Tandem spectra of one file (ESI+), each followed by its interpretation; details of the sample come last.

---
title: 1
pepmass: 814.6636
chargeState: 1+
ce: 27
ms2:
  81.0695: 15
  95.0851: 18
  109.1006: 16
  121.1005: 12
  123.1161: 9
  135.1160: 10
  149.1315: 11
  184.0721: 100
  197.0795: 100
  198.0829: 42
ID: By mass alone: 149.1315 C11H17+, 135.1160 C10H15+, 123.1161 C9H15+, 121.1005 C9H13+, 109.1006 C8H13+, 95.0851 C7H11+, 81.0695 C6H9+. Retention time: 831 s.

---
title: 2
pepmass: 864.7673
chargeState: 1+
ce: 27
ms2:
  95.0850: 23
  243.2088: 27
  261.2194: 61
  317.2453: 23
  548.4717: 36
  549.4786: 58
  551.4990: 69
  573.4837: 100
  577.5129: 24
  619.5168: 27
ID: Ion formula C53H102NO7+; adduct and structure open. Likely class: Glycerolipids. Retention time: 817 s.
Fragment ions: 551.4990: C35H67O4+; 317.2453: C21H33O2+; 261.2194: C18H29O+; 243.2088: C18H27+; 95.0850: C7H11+

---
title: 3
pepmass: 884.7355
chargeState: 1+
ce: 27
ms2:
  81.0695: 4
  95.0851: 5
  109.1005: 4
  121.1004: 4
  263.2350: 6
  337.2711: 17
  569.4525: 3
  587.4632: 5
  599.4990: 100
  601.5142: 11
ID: Ion formula probably C53H99NNaO7+. Another ion of the same compound would help confirm this. Retention time: 825 s.
Fragment ions: 337.2711: C21H37O3+; 263.2350: C18H31O+; 95.0851: C7H11+; 81.0695: C6H9+

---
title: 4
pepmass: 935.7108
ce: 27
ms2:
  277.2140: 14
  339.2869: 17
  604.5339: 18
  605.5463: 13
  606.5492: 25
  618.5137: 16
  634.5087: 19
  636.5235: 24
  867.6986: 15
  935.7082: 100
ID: Ion formula C57H100KO7+; adduct and structure open. Another ion of the same compound would help confirm this. Retention time: 824 s.

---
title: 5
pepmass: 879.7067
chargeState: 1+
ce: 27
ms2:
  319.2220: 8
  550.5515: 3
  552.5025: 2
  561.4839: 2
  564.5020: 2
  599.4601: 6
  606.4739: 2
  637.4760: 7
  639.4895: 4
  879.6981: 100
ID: Ion formula probably C54H96NaO7+. Retention time: 818 s.
Fragment ions: 879.6981: C54H96NaO7+ precursor; 639.4895: C39H68NaO5+; 637.4760: C39H66NaO5+; 599.4601: C36H64NaO5+; 319.2220: C18H32NaO3+

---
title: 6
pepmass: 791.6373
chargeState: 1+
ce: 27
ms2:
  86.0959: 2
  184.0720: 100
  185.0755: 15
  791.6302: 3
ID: Ion formula C44H89NO8P+; adduct and structure open. Likely class: Glycerophospholipids. What was isolated is the M+1 isotope of that ion. Retention time: 827 s.

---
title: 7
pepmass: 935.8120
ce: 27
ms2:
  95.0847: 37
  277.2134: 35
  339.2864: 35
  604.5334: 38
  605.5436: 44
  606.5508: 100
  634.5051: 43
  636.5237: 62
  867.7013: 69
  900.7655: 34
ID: Ion formula probably C57H108NO8+. What was isolated is the M+1 isotope of that ion. The spectrum may be mixed. Retention time: 829 s.

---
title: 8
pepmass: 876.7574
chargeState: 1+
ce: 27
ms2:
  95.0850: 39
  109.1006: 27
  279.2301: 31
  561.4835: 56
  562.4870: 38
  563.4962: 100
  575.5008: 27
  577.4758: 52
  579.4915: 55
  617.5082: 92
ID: Ion formula probably C54H100NO7+. What was isolated is the M+2 isotope of that ion. Retention time: 819 s.

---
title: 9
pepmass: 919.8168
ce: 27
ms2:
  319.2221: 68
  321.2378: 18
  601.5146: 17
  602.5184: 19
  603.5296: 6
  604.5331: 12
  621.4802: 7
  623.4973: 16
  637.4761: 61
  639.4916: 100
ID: Ion formula probably C57H108NO7+. What was isolated is the M+1 isotope of that ion. The spectrum may be mixed. Retention time: 827 s.

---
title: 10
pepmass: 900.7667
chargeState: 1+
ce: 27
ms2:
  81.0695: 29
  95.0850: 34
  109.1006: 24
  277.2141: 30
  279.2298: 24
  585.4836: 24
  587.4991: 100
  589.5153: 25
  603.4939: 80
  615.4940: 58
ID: Ion formula probably C56H102NO7+. Retention time: 818 s.
Fragment ions: 615.4940: C39H67O5+; 603.4939: C38H67O5+; 589.5153: C38H69O4+; 587.4991: C38H67O4+; 585.4836: C38H65O4+; 279.2298: C18H31O2+; 277.2141: C18H29O2+; 109.1006: C8H13+; 95.0850: C7H11+; 81.0695: C6H9+

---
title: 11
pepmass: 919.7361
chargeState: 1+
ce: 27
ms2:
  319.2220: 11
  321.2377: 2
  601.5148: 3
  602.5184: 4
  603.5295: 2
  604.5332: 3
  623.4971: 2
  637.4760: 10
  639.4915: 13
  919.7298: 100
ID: Ion formula probably C57H100NaO7+. Retention time: 830 s.
Fragment ions: 919.7298: C57H100NaO7+ precursor; 639.4915: C39H68NaO5+; 637.4760: C39H66NaO5+; 623.4971: C39H68NaO4+; 321.2377: C18H34NaO3+; 319.2220: C18H32NaO3+

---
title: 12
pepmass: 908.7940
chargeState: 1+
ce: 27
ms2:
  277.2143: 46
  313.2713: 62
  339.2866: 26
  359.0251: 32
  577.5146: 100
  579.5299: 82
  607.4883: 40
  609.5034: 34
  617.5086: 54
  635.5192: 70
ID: Ion formula probably C55H106NO8+. Retention time: 822 s.
Fragment ions: 635.5192: C39H71O6+; 609.5034: C37H69O6+; 607.4883: C37H67O6+; 579.5299: C37H71O4+; 577.5146: C37H69O4+; 339.2866: C21H39O3+; 313.2713: C19H37O3+; 277.2143: C18H29O2+

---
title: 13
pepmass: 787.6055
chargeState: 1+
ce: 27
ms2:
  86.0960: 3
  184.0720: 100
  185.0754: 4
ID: Ion formula C44H85NO8P+; adduct and structure open. Likely class: Glycerophospholipids. What was isolated is the M+1 isotope of that ion. The spectrum may be mixed. Retention time: 822 s.

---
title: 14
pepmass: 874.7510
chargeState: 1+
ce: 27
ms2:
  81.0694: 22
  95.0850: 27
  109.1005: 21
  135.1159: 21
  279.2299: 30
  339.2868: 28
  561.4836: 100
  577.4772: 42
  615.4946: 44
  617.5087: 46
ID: Ion formula probably C54H100NO7+. Likely class: Glycerolipids. Retention time: 826 s.
Fragment ions: 617.5087: C39H69O5+; 615.4946: C39H67O5+; 577.4772: C36H65O5+; 561.4836: C36H65O4+; 339.2868: C21H39O3+; 279.2299: C18H31O2+; 135.1159: C10H15+; 109.1005: C8H13+; 95.0850: C7H11+; 81.0694: C6H9+

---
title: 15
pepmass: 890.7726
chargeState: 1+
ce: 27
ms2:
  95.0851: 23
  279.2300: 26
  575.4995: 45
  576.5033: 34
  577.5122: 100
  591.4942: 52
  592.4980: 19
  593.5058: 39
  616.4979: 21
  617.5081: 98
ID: Ion formula C55H102NO7+; adduct and structure open. Likely class: Glycerolipids. What was isolated is the M+2 isotope of that ion. Retention time: 830 s.

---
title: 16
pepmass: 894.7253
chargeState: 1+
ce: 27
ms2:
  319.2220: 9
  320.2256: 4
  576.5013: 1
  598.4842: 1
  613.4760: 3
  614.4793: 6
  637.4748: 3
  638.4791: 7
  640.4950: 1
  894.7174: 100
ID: Ion formula probably C55H98NaO7+. What was isolated is the M+1 isotope of that ion. Retention time: 817 s.

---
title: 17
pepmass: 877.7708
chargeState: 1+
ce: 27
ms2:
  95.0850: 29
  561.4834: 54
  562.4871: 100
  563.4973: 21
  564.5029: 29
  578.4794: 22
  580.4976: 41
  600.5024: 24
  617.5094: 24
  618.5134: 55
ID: Ion formula probably C54H102NO7+. What was isolated is the M+1 isotope of that ion. Retention time: 827 s.

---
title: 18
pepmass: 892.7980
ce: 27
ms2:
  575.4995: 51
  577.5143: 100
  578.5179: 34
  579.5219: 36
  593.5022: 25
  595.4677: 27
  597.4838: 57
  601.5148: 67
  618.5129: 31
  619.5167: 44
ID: Ion formula probably C55H106NO7+. Retention time: 832 s.

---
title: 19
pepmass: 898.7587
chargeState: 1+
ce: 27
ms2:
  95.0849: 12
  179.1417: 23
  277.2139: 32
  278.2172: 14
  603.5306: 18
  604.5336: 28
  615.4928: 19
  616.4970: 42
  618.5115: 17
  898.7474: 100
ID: Ion formula probably C55H102NaO7+. What was isolated is the M+1 isotope of that ion. Retention time: 827 s.

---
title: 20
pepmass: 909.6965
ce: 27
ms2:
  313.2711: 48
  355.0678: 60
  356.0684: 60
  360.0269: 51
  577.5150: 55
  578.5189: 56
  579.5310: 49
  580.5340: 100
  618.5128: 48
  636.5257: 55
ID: Ion formula C55H98KO7+; adduct and structure open. Another ion of the same compound would help confirm this. Retention time: 827 s.

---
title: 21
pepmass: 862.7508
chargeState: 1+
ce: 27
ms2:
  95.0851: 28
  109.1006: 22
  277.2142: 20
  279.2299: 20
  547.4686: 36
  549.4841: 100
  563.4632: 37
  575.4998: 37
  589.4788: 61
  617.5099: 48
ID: Ion formula probably C53H100NO7+. Retention time: 828 s.
Fragment ions: 617.5099: C39H69O5+; 589.4788: C37H65O5+; 575.4998: C37H67O4+; 563.4632: C35H63O5+; 549.4841: C35H65O4+; 547.4686: C35H63O4+; 279.2299: C18H31O2+; 277.2142: C18H29O2+; 109.1006: C8H13+; 95.0851: C7H11+

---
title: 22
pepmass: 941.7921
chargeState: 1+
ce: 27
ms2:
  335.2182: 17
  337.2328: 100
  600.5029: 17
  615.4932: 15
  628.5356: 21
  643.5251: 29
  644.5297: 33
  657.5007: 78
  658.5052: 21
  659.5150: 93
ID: Ion formula probably C58H105N2O7+. Another ion of the same compound would help confirm this. Retention time: 819 s.

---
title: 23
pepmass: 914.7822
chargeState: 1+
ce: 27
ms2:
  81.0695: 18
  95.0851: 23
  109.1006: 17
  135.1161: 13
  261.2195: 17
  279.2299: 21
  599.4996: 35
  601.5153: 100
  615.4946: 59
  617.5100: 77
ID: Ion formula probably C57H104NO7+. Retention time: 829 s.
Fragment ions: 617.5100: C39H69O5+; 615.4946: C39H67O5+; 601.5153: C39H69O4+; 599.4996: C39H67O4+; 279.2299: C18H31O2+; 261.2195: C18H29O+; 135.1161: C10H15+; 109.1006: C8H13+; 95.0851: C7H11+; 81.0695: C6H9+

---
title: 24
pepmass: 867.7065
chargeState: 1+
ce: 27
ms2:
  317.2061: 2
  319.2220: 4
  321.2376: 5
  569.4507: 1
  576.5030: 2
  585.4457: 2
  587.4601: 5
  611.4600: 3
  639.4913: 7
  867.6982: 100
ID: Ion formula probably C53H96NaO7+. Retention time: 820 s.
Fragment ions: 867.6982: C53H96NaO7+ precursor; 639.4913: C39H68NaO5+; 611.4600: C37H64NaO5+; 587.4601: C35H64NaO5+; 321.2376: C18H34NaO3+; 319.2220: C18H32NaO3+; 317.2061: C18H30NaO3+

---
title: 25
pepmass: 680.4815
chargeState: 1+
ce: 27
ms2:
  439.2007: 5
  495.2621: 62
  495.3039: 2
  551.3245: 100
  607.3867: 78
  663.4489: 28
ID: [M+NH4]+ of C42H63O4P; probably Tris(2,4-di-tert-butylphenyl)phosphate, CC(C)(C)c1ccc(OP(=O)(Oc2ccc(C(C)(C)C)cc2C(C)(C)C)Oc2ccc(C(C)(C)C)cc2C(C)(C)C)c(C(C)(C)C)c1 or a near isomer. Likely class: Organic phosphoric acids and derivatives. Retention time: 829 s.
Structure candidates for C42H63O4P [M+NH4]+, most likely first: Tris(2,4-di-tert-butylphenyl)phosphate, CC(C)(C)c1ccc(OP(=O)(Oc2ccc(C(C)(C)C)cc2C(C)(C)C)Oc2ccc(C(C)(C)C)cc2C(C)(C)C)c(C(C)(C)C)c1 0.35; tris(3,5-ditert-butylphenyl) phosphate, CC(C)(C)c1cc(OP(=O)(Oc2cc(C(C)(C)C)cc(C(C)(C)C)c2)Oc2cc(C(C)(C)C)cc(C(C)(C)C)c2)cc(C(C)(C)C)c1 0.04; something else 0.61
Fragment ions: 663.4489: C42H64O4P+; 607.3867: C38H56O4P+; 551.3245: C34H48O4P+; 495.2621: C30H40O4P+; 439.2007: C26H32O4P+

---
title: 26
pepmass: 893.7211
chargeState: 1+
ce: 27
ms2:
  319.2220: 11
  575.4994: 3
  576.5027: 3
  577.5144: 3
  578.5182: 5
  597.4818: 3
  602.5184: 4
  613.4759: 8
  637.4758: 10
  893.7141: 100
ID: Ion formula probably C55H98NaO7+. Retention time: 831 s.
Fragment ions: 893.7141: C55H98NaO7+ precursor; 637.4758: C39H66NaO5+; 613.4759: C37H66NaO5+; 319.2220: C18H32NaO3+

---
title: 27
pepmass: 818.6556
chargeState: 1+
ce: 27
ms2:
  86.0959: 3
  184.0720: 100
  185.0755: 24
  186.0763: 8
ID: [M+H]+ of PC 38:1, C46H90NO8P. What was isolated is the M+2 isotope of that ion. Retention time: 829 s.

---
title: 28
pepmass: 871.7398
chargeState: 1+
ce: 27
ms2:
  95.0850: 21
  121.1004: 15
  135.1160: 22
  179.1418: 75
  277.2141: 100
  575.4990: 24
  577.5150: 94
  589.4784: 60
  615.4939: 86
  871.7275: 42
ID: Ion formula probably C55H99O7+. Retention time: 825 s.
Fragment ions: 871.7275: C55H99O7+ precursor; 615.4939: C39H67O5+; 589.4784: C37H65O5+; 577.5150: C37H69O4+; 575.4990: C37H67O4+; 277.2141: C18H29O2+; 179.1418: C12H19O+; 135.1160: C10H15+; 121.1004: C9H13+; 95.0850: C7H11+

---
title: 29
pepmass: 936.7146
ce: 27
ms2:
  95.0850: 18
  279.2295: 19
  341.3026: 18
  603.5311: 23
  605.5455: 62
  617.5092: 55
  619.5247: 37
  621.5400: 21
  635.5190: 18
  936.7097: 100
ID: By mass alone: 95.0850 C7H11+. Retention time: 825 s.

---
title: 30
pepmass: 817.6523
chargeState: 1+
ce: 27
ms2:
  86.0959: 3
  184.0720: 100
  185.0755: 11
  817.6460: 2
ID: [M+H]+ of PC 38:1, C46H90NO8P. What was isolated is the M+1 isotope of that ion. Retention time: 818 s.

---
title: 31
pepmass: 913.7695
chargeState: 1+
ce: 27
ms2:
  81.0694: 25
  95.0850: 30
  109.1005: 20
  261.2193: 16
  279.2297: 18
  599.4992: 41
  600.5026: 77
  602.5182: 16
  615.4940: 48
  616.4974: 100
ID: Ion formula probably C57H102NO7+. Likely class: Glycerolipids. What was isolated is the M+1 isotope of that ion. Retention time: 823 s.

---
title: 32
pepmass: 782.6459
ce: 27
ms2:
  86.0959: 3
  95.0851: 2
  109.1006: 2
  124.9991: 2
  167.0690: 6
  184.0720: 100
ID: Ion formula probably C46H89NO6P+. Another ion of the same compound would help confirm this. The spectrum may be mixed. Retention time: 829 s.
Fragment ions: 184.0720: C5H15NO4P+; 167.0690: C9H11O3+

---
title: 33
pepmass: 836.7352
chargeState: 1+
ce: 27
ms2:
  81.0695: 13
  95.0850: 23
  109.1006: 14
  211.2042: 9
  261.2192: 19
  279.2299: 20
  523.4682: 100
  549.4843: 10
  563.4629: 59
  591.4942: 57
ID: Ion formula probably C51H98NO7+. Retention time: 826 s.
Fragment ions: 591.4942: C37H67O5+; 563.4629: C35H63O5+; 549.4843: C35H65O4+; 523.4682: C33H63O4+; 279.2299: C18H31O2+; 261.2192: C18H29O+; 211.2042: C14H27O+; 109.1006: C8H13+; 95.0850: C7H11+; 81.0695: C6H9+

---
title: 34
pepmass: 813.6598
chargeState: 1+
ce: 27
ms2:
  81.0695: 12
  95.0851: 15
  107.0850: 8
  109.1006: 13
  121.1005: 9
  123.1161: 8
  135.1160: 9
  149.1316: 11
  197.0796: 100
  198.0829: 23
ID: By mass alone: 149.1316 C11H17+, 135.1160 C10H15+, 123.1161 C9H15+, 121.1005 C9H13+, 109.1006 C8H13+, 107.0850 C8H11+, 95.0851 C7H11+, 81.0695 C6H9+. Retention time: 830 s.

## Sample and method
Source: Helicoverpa armigera
Mass spectrometer: Thermo Fusion Tribrid Orbitrap
Study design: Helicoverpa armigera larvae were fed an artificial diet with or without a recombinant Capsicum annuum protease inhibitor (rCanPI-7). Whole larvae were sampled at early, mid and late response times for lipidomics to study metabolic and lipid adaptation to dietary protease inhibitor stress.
Time: early response (0.5-6 h)
Medium: artificial diet
Material: whole larvae
Treatment: artificial diet (control)
Method: positive mode
Study: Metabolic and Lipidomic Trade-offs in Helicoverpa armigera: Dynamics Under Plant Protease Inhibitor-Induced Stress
